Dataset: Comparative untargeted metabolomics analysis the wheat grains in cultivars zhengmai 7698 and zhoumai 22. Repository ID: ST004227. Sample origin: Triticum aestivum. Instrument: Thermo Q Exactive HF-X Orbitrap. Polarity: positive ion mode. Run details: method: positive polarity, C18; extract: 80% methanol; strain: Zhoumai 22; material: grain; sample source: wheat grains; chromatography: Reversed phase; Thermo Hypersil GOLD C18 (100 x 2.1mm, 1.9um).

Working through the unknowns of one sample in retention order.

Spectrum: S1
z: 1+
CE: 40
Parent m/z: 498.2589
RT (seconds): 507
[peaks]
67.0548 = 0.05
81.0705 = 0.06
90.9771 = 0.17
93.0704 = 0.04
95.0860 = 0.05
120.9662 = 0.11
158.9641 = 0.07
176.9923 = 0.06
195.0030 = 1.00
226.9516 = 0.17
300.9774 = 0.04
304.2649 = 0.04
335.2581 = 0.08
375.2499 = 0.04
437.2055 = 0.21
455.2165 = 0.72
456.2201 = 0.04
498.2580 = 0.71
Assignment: Likely the lipid LPE 18:3 (C23H42NO7P, [M+Na]+).
Assigned peaks: 67.0548: C5H7+; 81.0705: C6H9+; 95.0860: C7H11+; 176.9923: C3H7NaO5P+; 195.0030: C3H9NaO6P+; 375.2499: C21H36NaO4+; 437.2055: C21H35NaO6P+ loss of C2H7NO; 455.2165: C21H37NaO7P+ loss of C2H5N; 498.2580: precursor

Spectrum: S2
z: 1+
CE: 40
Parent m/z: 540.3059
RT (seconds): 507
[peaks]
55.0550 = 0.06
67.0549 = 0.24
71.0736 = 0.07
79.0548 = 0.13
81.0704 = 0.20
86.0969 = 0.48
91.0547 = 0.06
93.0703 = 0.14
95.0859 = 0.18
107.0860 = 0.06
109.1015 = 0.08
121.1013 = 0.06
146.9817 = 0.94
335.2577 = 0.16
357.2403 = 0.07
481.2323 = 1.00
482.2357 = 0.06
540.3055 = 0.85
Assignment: Tentatively the lipid LPC 18:3 (C26H48NO7P, [M+Na]+).
Assigned peaks: 55.0550: C4H7+; 67.0549: C5H7+; 79.0548: C6H7+; 81.0704: C6H9+; 86.0969: C5H12N+; 91.0547: C7H7+; 93.0703: C7H9+; 95.0859: C7H11+; 107.0860: C8H11+; 109.1015: C8H13+; 121.1013: C9H13+; 146.9817: C2H5NaO4P+; 481.2323: C23H39NaO7P+ loss of C3H9N; 540.3055: precursor

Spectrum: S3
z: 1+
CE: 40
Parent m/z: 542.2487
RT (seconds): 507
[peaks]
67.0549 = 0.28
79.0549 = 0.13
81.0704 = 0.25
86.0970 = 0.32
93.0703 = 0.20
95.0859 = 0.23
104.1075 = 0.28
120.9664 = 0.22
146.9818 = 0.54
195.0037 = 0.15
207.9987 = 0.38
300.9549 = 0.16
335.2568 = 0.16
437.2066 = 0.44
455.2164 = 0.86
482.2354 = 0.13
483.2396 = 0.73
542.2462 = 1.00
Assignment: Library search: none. No formula scored well. By mass alone: 104.1075 C5H14NO+, 95.0859 C7H11+, 93.0703 C7H9+, 86.0970 C5H12N+, 81.0704 C6H9+, 79.0549 C6H7+, 67.0549 C5H7+.

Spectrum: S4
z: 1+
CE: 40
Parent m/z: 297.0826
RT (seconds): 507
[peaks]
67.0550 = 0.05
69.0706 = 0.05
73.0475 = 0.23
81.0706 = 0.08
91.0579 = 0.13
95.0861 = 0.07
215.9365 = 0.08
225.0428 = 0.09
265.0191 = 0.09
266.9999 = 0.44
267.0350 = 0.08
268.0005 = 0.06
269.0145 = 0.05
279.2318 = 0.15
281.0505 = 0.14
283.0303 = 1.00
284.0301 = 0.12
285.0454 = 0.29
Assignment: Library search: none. No formula scored well. By mass alone: 95.0861 C7H11+, 81.0706 C6H9+. The spectrum may be mixed.

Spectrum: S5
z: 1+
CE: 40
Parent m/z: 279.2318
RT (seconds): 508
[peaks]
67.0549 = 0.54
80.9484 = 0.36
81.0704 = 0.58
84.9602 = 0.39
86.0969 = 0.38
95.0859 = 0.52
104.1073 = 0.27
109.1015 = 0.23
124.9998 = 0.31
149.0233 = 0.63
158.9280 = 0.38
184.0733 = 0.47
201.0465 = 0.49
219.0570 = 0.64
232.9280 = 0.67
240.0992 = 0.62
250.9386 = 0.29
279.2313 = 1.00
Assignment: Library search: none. No formula scored well. By mass alone: 109.1015 C8H13+, 95.0859 C7H11+, 86.0969 C5H12N+, 81.0704 C6H9+, 67.0549 C5H7+. The spectrum may be mixed.

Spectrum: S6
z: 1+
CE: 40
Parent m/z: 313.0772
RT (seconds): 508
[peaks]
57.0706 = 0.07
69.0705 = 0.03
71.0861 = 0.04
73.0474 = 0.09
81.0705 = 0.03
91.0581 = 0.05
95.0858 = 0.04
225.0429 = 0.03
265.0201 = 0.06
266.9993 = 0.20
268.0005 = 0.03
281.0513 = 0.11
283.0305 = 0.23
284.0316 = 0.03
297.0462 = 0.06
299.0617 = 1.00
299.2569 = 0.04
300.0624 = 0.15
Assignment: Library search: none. No formula scored well. By mass alone: 57.0706 C4H9+. The spectrum may be mixed.

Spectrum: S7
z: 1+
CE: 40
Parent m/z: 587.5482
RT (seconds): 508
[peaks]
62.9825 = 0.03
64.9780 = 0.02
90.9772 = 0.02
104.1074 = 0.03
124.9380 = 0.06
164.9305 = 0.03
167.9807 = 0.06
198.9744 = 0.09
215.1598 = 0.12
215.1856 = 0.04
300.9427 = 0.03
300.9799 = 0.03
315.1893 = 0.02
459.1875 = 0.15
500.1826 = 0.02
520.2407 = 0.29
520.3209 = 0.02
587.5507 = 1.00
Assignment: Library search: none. No formula scored well. By mass alone: 104.1074 C5H14NO+.

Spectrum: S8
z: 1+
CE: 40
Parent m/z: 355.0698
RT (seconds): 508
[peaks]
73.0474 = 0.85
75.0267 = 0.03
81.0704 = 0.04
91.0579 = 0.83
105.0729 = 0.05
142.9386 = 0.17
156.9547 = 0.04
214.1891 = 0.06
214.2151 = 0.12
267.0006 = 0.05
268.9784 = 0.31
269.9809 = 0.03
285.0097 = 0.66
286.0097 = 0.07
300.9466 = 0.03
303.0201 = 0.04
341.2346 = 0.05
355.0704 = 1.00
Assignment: Likely siloxane background ion. The spectrum may be mixed.

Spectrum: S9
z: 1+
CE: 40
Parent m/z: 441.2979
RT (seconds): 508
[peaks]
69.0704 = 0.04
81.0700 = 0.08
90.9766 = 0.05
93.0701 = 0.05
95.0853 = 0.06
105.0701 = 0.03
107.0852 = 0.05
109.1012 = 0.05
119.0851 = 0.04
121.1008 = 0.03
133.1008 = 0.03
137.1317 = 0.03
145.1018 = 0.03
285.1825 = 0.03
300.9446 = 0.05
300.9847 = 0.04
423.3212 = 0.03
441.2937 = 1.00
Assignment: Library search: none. Ranked ion formulas (unconfirmed): C21H46O7P+ 0.37; C28H41O4+ 0.14. By mass alone: 145.1018 C11H13+, 133.1008 C10H13+, 121.1008 C9H13+, 119.0851 C9H11+, 109.1012 C8H13+, 107.0852 C8H11+, 105.0701 C8H9+, 95.0853 C7H11+, 93.0701 C7H9+, 81.0700 C6H9+, 69.0704 C5H9+.

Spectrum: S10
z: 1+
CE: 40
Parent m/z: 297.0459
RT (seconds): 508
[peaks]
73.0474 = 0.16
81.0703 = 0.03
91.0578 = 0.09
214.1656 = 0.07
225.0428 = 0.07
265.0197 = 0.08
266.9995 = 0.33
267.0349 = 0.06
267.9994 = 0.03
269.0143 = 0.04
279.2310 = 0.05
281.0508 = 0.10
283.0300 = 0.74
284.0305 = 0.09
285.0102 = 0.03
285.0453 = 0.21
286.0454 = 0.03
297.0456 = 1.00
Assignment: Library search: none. Ranked ion formulas (unconfirmed): C13H14ClN2O2S+ 0.85; C12H14N2O3PS+ 0.11. The first would be C13H13ClN2O2S as [M+H]+. Under C13H14ClN2O2S+: main product ions: 283.0300 C12H12ClN2O2S+, 269.0143 C11H10ClN2O2S+, 267.0349 C12H12ClN2OS+, 266.9995 C11H8ClN2O2S+, 265.0197 C12H10ClN2OS+, 225.0428 C10H10ClN2O2+, 81.0703 C6H9+. The spectrum may be mixed.

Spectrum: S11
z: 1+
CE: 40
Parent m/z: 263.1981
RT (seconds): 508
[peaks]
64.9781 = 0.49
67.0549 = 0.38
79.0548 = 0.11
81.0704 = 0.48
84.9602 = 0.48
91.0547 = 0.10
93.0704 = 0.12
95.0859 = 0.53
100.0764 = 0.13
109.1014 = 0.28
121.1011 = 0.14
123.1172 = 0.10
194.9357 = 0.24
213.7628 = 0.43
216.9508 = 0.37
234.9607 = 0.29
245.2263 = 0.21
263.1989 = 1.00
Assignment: Ion formula probably C15H28NaO2+. The spectrum may be mixed.
Assigned peaks: 67.0549: C5H7+; 79.0548: C6H7+; 81.0704: C6H9+; 91.0547: C7H7+; 93.0704: C7H9+; 95.0859: C7H11+; 109.1014: C8H13+; 121.1011: C9H13+; 123.1172: C9H15+; 263.1989: precursor

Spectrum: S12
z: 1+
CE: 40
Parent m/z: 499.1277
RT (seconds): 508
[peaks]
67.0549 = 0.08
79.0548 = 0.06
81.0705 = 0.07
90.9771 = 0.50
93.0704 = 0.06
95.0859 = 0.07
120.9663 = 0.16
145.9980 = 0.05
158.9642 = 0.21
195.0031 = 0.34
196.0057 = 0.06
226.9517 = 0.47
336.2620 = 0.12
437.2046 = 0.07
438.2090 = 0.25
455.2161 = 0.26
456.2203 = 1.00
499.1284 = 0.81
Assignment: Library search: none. No formula scored well. By mass alone: 95.0859 C7H11+, 93.0704 C7H9+, 81.0705 C6H9+, 79.0548 C6H7+, 67.0549 C5H7+. The spectrum may be mixed.

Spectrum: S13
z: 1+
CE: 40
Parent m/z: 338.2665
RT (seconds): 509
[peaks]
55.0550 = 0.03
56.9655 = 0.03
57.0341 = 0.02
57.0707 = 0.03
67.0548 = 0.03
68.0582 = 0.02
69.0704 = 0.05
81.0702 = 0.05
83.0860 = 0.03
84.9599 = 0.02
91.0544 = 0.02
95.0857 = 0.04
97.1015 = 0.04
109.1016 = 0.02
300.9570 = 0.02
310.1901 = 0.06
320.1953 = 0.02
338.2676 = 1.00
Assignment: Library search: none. No formula scored well. By mass alone: 109.1016 C8H13+, 97.1015 C7H13+, 95.0857 C7H11+, 91.0544 C7H7+, 83.0860 C6H11+, 81.0702 C6H9+, 69.0704 C5H9+, 67.0548 C5H7+, 57.0707 C4H9+, 57.0341 C3H5O+, 55.0550 C4H7+.

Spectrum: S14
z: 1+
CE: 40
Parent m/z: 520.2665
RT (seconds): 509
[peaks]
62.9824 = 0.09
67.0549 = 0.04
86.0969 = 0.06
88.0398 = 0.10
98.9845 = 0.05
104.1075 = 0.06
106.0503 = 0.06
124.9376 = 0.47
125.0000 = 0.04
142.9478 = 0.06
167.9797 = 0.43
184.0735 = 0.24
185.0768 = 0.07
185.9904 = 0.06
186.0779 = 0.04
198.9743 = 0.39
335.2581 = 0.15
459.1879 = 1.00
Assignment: Ion formula probably C24H43NO9P+. The spectrum may be mixed.

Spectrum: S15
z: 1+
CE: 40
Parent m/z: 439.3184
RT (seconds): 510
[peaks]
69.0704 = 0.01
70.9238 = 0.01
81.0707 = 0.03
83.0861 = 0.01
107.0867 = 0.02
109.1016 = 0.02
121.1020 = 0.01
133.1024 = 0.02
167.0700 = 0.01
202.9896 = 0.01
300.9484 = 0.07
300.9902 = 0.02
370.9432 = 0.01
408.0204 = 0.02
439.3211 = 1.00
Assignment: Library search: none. No formula scored well. By mass alone: 121.1020 C9H13+, 109.1016 C8H13+, 83.0861 C6H11+, 81.0707 C6H9+, 69.0704 C5H9+.

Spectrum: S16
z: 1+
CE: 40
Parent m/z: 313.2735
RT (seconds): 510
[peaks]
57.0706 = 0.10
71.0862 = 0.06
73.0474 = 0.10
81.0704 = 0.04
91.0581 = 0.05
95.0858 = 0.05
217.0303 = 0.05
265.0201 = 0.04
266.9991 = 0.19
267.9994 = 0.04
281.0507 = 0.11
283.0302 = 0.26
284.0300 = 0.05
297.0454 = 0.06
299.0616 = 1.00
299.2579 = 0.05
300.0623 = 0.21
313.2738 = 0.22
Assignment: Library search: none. No formula scored well. By mass alone: 95.0858 C7H11+, 71.0862 C5H11+, 57.0706 C4H9+. The spectrum may be mixed.

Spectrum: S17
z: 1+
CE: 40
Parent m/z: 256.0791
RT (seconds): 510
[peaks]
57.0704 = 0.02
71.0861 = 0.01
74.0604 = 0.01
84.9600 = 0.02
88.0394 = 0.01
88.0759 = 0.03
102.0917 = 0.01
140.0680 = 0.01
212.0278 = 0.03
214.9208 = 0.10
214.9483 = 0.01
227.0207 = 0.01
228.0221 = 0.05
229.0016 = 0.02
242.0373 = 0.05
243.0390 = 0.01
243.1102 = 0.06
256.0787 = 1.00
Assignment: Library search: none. No formula scored well. By mass alone: 102.0917 C5H12NO+, 88.0759 C4H10NO+, 88.0394 C3H6NO2+, 74.0604 C3H8NO+, 71.0861 C5H11+, 57.0704 C4H9+.

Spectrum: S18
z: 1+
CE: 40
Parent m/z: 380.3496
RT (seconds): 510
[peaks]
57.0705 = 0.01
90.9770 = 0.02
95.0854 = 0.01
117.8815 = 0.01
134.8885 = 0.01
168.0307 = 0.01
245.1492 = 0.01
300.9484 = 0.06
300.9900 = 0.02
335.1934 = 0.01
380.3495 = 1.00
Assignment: Composition C22H47NNaO2+; not identified further. This ion alone may not settle the call.

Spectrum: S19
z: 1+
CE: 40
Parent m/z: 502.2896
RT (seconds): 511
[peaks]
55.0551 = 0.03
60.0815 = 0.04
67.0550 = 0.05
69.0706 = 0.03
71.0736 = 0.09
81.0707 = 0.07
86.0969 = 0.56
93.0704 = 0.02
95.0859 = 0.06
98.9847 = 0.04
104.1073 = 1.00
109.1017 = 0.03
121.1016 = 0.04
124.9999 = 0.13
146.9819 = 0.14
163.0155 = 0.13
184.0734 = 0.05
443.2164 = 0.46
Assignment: Likely formula C23H46NO7P ([M+Na]+, ion C23H46NNaO7P+).
Assigned peaks: 67.0550: C5H7+; 81.0707: C6H9+; 86.0969: C5H12N+; 95.0859: C7H11+; 104.1073: C5H14NO+; 146.9819: C2H5NaO4P+; 443.2164: C20H37NaO7P+ loss of C3H9N

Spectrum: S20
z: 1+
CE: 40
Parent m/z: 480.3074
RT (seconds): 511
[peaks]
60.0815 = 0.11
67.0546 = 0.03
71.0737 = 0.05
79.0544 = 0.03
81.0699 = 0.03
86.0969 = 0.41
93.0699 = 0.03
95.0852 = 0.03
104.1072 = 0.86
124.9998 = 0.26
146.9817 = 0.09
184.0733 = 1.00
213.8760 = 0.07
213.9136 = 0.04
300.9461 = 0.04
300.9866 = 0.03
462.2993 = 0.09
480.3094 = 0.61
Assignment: Likely formula C23H46NO7P ([M+H]+, ion C23H47NO7P+). Class: Glycerophospholipids.
Assigned peaks: 60.0815: C3H10N+; 86.0969: C5H12N+; 104.1072: C5H14NO+; 124.9998: C2H6O4P+; 184.0733: C5H15NO4P+; 462.2993: C23H45NO6P+ loss of H2O; 480.3094: precursor

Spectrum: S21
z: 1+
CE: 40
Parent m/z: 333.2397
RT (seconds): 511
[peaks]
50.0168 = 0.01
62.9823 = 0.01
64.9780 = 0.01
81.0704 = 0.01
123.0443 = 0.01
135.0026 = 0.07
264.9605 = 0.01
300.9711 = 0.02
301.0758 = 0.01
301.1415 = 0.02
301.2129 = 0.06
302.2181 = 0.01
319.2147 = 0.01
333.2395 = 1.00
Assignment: Composition C19H34NaO3+; not identified further. This ion alone may not settle the call.

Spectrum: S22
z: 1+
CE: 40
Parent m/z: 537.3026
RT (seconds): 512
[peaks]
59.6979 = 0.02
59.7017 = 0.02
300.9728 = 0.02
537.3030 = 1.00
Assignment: Ion formula probably C27H46NaO9+. This scan alone may not settle the call.

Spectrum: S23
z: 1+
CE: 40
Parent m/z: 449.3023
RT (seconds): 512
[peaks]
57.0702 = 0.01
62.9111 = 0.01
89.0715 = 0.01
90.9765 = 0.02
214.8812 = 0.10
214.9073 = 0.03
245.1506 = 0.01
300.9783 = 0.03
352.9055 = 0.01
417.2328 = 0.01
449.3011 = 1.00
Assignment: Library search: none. No formula scored well. By mass alone: 89.0715 C3H9N2O+, 57.0702 C4H9+.

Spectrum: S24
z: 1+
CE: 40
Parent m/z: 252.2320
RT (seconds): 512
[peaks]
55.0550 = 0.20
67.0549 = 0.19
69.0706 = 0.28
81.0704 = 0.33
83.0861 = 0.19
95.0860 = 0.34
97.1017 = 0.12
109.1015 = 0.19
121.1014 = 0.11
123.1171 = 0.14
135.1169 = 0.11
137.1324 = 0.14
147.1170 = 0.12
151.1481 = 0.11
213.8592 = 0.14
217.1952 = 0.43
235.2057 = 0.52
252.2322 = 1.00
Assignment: Tentatively the lipid FA 16:2 amide (C16H29NO, [M+H]+).
Assigned peaks: 55.0550: C4H7+; 67.0549: C5H7+; 69.0706: C5H9+; 81.0704: C6H9+; 83.0861: C6H11+; 95.0860: C7H11+; 97.1017: C7H13+; 109.1015: C8H13+; 121.1014: C9H13+; 123.1171: C9H15+; 135.1169: C10H15+; 137.1324: C10H17+; 151.1481: C11H19+; 217.1952: C16H25+ loss of H2O + NH3; 235.2057: C16H27O+ loss of NH3; 252.2322: precursor

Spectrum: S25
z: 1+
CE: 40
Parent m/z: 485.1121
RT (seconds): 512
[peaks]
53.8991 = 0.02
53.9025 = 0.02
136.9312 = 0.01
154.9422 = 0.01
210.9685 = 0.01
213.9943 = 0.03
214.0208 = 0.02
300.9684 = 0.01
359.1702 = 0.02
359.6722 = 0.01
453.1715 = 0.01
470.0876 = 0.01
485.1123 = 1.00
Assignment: Ion formula probably C23H21F3N2NaO3S+. This ion alone may not settle the call.
